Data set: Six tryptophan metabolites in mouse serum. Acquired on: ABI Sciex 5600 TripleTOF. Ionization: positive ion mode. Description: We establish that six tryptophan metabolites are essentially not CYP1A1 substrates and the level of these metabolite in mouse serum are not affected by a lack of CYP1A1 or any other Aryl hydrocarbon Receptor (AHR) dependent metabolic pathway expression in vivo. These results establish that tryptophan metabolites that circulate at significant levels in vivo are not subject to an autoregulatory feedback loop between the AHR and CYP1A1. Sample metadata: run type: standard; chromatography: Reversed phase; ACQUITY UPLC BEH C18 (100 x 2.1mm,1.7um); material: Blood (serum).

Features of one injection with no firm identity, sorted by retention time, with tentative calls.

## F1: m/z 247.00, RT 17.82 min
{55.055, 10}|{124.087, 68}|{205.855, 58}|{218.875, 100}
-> Likely inorganic or metal-containing ion. A better scan would help confirm this. (p = 0.78)

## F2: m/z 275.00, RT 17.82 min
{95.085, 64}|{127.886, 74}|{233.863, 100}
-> Likely inorganic or metal-containing ion. A better scan would help confirm this. (p = 0.78)

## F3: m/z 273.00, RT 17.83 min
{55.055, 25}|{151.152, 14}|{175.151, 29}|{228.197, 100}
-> Likely inorganic or metal-containing ion. A better scan would help confirm this. (p = 0.78)

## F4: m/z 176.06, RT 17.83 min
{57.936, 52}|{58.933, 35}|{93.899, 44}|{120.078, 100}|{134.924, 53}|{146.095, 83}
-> Likely inorganic or metal-containing ion. A better scan would help confirm this. (p = 0.78)

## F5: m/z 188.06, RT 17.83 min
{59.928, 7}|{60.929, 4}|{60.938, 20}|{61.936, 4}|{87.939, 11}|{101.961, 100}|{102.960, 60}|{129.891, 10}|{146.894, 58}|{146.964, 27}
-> Likely inorganic or metal-containing ion. A better scan would help confirm this. (p = 0.78)

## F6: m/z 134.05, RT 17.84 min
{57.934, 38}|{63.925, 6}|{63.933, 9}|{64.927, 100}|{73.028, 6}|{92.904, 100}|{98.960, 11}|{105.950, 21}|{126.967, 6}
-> Likely inorganic or metal-containing ion. (p = 0.80)

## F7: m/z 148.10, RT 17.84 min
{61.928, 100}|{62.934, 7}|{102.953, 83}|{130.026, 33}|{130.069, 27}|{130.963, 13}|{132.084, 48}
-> Likely inorganic or metal-containing ion. A better scan would help confirm this. (p = 0.78)

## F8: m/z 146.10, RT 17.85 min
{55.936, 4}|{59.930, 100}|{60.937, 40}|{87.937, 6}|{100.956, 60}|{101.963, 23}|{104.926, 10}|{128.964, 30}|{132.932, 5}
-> Likely inorganic or metal-containing ion. (p = 0.80)

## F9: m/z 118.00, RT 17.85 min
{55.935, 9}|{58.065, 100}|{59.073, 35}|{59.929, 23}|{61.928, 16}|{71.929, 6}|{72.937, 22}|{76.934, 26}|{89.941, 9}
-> Likely inorganic or metal-containing ion. A better scan would help confirm this. (p = 0.78)

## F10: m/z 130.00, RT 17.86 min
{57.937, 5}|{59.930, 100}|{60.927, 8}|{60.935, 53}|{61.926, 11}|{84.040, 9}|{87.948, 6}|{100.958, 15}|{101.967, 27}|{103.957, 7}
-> Likely inorganic or metal-containing ion. (p = 0.80)

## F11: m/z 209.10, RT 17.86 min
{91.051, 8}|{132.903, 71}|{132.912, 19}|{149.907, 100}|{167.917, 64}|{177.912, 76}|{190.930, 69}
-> Likely inorganic or metal-containing ion. (p = 0.80)

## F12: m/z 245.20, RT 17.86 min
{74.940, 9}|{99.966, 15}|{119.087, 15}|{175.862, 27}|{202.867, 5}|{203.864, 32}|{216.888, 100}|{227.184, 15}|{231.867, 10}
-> Likely inorganic or metal-containing ion. (p = 0.80)

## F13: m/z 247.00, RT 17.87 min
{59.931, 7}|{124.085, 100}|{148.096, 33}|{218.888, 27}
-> Likely inorganic or metal-containing ion. A better scan would help confirm this. (p = 0.78)

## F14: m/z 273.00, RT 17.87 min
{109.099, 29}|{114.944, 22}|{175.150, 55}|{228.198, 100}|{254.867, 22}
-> Likely inorganic or metal-containing ion. A better scan would help confirm this. (p = 0.78)

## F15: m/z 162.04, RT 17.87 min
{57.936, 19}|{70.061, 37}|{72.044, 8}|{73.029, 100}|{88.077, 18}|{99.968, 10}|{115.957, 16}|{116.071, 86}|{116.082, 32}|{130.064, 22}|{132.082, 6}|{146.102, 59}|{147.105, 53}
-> No confident formula. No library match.

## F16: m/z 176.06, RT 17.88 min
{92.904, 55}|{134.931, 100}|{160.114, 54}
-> Likely inorganic or metal-containing ion. A better scan would help confirm this. (p = 0.78)
